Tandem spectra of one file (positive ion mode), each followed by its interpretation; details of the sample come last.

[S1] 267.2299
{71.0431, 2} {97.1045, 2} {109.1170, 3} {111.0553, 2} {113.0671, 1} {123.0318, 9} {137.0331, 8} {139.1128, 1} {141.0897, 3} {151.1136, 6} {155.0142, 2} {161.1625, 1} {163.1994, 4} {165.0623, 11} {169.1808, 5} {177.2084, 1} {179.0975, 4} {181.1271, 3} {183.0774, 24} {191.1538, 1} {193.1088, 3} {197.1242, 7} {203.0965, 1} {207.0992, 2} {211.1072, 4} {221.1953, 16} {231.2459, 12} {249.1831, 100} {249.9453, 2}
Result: Ion formula C17H31O2+; adduct and structure open. A better scan would help confirm this. Much of the strong signal is not assigned to this ion. RT = 20.3 min

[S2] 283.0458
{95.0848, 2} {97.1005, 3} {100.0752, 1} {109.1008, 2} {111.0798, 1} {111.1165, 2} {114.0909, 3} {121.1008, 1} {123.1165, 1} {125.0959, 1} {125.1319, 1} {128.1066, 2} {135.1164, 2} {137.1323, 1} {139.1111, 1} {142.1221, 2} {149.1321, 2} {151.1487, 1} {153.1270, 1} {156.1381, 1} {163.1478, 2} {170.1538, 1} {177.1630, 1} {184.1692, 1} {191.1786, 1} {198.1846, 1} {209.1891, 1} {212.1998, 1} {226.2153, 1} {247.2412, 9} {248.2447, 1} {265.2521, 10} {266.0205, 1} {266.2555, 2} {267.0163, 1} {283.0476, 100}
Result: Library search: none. Formula: undetermined. Precursor loses NH3 to 266.0205. Fragments with one fitting formula: 111.0798 C7H11O+, 97.1005 C7H13+, 95.0848 C7H11+. RT = 20.7 min

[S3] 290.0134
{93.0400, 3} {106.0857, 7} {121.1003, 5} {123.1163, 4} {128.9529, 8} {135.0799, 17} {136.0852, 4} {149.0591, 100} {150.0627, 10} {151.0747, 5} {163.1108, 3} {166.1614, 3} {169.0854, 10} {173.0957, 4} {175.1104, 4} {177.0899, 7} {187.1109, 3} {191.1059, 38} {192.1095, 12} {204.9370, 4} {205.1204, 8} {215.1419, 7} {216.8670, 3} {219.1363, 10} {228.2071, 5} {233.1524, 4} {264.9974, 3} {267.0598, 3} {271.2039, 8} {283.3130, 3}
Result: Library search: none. Formula: undetermined. RT = 21.4 min

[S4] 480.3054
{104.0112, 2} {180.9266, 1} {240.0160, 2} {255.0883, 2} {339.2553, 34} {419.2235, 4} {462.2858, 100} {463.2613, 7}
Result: Ion formula C23H47NO7P+; adduct and structure open. A better scan would help confirm this. Much of the strong signal is not assigned to this ion. RT = 20.5 min

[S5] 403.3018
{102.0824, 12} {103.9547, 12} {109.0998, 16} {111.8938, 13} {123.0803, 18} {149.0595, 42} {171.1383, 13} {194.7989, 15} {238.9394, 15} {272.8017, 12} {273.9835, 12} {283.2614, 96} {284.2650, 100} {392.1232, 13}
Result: Tentative composition C22H43O6+. A better scan would help confirm this. RT = 21.9 min

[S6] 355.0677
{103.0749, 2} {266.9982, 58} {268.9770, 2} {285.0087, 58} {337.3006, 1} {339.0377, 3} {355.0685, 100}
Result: Reads as siloxane background ion. RT = 21.4 min

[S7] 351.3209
{95.0851, 1} {109.1006, 2} {121.1014, 1} {123.1162, 2} {127.0722, 47} {128.9532, 1} {135.0794, 1} {137.1320, 1} {149.0591, 1} {151.1472, 1} {239.1972, 58} [C11H23N6+ (C8H16 lost)] {351.3220, 100} [C19H39N6+ precursor]
Result: C19H39N6+; most likely C19H38N6 as [M+H]+. No structure assigned. RT = 22.2 min.
Chance of each structure for C19H38N6 [M+H]+: CC(C)(C)CC(C)(C)Nc1nc(N)nc(NC(C)(C)CC(C)(C)C)n1 (in silico) (16%) | 2-N,4-N-bis(2-ethylhexyl)-1,3,5-triazine-2,4,6-triamine, CCCCC(CC)CNc1nc(N)nc(NCC(CC)CCCC)n1 (3%) | not listed (81%)

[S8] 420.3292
{171.1374, 72} [C10H19O2+] {266.2833, 100} [C18H36N+ (C4H10O6 lost)]
Result: Tentative composition C22H46NO6+. RT = 21.8 min

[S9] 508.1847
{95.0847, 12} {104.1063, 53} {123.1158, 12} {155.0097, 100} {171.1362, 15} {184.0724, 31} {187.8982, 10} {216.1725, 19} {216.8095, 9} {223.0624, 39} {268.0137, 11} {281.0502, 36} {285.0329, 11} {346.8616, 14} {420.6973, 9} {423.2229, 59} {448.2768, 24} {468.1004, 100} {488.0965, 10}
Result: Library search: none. Formula: undetermined. Fragments with one fitting formula: 123.1158 C9H15+, 104.1063 C5H14NO+, 95.0847 C7H11+. Possible markers: 104.1063 (choline). RT = 21.2 min

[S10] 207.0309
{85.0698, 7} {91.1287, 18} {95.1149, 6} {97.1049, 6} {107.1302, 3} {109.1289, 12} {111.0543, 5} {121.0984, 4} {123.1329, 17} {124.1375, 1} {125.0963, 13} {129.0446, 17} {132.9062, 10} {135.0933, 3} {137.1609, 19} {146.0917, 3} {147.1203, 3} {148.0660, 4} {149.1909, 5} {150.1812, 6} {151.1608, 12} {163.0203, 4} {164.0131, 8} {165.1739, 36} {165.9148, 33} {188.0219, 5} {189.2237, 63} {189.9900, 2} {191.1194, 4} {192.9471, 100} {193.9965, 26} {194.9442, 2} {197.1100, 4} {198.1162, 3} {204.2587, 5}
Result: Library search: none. Formula: undetermined. Fragments with one fitting formula: 129.0446 C8H5N2+. RT = 21.2 min

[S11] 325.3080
{91.0538, 11} [C7H7+] {95.0849, 76} [C7H11+] {97.1006, 52} [C7H13+] {99.0798, 14} [C6H11O+] {105.0325, 25} {109.1006, 100} [C8H13+] {111.1163, 43} [C8H15+] {121.1008, 21} [C9H13+] {123.1164, 99} [C9H15+] {125.1311, 15} [C9H17+] {127.1112, 14} [C8H15O+ (C13H26O lost)] {128.9526, 11} {135.1169, 28} [C10H15+ (C11H26O2 lost)] {137.1323, 48} [C10H17+ (C11H24O2 lost)] {141.1276, 19} [C9H17O+ (C12H24O lost)] {149.1319, 31} [C11H17+ (C10H24O2 lost)] {151.1479, 45} [C11H19+ (C10H22O2 lost)] {163.1479, 23} [C12H19+ (C9H22O2 lost)] {165.1630, 34} [C12H21+ (C9H20O2 lost)] {177.1626, 16} [C13H21+ (C8H20O2 lost)] {179.1771, 15} {191.1791, 19} {198.9810, 11} {205.1008, 21} {205.1946, 11} {219.2049, 12} {222.9762, 19} {223.9788, 16} {224.9772, 14} {233.1655, 11} {264.9859, 35} {265.9881, 37} {266.9874, 22} {282.3162, 10} {283.3173, 15} {289.2867, 12} [C21H37+ (2 H2O lost)]
Result: C21H41O2+; most likely C21H40O2 as [M+H]+. No structure assigned. RT = 22.0 min

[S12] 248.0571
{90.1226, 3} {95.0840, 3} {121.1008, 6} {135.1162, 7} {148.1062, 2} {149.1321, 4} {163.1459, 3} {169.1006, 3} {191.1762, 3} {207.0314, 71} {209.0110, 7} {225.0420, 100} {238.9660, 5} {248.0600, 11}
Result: Reads as siloxane background ion. RT = 20.9 min

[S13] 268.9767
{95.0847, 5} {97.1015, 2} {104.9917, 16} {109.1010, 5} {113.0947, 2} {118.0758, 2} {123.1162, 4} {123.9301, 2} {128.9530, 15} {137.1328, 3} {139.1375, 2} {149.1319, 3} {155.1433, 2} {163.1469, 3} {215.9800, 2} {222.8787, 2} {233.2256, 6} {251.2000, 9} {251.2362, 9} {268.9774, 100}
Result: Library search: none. Formula: undetermined. RT = 20.7 min

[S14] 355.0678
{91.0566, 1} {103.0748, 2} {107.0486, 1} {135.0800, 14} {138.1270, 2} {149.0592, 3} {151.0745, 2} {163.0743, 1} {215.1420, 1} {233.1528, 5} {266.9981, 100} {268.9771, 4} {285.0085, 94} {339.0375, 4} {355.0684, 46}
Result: Reads as siloxane background ion. RT = 20.4 min

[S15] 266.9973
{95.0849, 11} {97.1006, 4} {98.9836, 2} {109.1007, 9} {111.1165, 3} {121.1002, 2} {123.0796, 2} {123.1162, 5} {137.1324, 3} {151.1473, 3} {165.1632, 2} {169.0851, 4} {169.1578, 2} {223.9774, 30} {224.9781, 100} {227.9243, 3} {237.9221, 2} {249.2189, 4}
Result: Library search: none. Formula: undetermined. RT = 21.5 min

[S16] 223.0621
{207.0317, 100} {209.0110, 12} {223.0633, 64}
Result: Reads as siloxane background ion. RT = 20.6 min

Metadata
Sample origin: Homo sapiens
Mass spectrometer: LTQ Orbitrap Velos
Treatment: MERS-CoV expressing RFP infection
Time: 0 hours
Method: lipidomics, positive mode
Material: Calu-3 2B4 cells
Data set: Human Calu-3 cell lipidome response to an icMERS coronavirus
